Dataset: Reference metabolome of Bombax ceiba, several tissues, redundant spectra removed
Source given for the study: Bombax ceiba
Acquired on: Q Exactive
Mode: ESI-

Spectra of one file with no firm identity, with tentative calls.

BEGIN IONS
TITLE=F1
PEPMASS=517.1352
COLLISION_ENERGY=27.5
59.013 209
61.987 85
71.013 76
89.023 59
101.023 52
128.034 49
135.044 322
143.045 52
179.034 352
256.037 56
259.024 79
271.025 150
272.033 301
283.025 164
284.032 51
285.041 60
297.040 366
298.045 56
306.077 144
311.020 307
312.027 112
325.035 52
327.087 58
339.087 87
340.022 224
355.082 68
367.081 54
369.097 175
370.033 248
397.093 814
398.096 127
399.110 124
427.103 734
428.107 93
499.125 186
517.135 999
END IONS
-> Candidate ion formulas, none certain: C26H21N4O8-, score 0.15. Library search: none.

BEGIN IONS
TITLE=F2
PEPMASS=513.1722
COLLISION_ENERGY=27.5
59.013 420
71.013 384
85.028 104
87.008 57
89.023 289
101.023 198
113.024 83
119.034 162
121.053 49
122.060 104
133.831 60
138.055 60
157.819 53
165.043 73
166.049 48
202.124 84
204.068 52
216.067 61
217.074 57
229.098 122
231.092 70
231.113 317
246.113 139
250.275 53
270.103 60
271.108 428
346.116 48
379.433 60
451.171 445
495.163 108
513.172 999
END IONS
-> Losses from the precursor: H2O to 495.163. Fragments with one fitting formula: 121.053 C5H5N4-. No formula scored well. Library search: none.

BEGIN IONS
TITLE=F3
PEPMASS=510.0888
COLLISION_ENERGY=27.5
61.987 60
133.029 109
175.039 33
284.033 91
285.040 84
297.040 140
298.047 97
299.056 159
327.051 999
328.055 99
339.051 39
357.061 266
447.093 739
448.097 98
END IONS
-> Tentative composition C21H20NO14-.
